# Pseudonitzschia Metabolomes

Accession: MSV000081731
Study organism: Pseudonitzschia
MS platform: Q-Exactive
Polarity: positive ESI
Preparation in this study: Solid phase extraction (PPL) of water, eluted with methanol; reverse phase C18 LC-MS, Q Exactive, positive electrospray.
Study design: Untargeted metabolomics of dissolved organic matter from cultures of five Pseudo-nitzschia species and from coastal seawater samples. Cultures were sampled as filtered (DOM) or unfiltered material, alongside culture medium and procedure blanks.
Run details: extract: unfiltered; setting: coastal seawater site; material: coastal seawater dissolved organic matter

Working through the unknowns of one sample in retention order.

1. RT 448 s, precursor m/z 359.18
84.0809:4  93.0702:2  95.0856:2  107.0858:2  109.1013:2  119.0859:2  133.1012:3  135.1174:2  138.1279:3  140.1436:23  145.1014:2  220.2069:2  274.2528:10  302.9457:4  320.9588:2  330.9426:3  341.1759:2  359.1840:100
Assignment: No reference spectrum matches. No formula scored well. Fragments with one fitting formula: 145.1014 C11H13+, 140.1436 C9H18N+, 138.1279 C9H16N+, 135.1174 C10H15+, 133.1012 C10H13+, 119.0859 C9H11+, 109.1013 C8H13+, 107.0858 C8H11+, 95.0856 C7H11+, 93.0702 C7H9+, 84.0809 C5H10N+. Possible markers: 84.0809 (lysine or pipecolate immonium).

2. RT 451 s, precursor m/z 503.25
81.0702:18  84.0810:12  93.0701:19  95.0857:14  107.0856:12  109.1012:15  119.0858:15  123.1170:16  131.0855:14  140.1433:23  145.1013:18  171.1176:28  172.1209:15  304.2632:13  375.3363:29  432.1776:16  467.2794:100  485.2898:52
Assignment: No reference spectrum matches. No formula scored well. Fragments with one fitting formula: 171.1176 C13H15+, 145.1013 C11H13+, 140.1433 C9H18N+, 131.0855 C10H11+, 123.1170 C9H15+, 119.0858 C9H11+, 109.1012 C8H13+, 107.0856 C8H11+, 95.0857 C7H11+, 93.0701 C7H9+, 84.0810 C5H10N+, 81.0702 C6H9+.

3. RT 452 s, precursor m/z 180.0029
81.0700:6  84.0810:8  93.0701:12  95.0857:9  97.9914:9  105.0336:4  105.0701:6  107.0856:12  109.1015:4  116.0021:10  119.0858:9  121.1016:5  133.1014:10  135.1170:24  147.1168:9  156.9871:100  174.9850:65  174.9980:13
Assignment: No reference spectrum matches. No formula scored well.
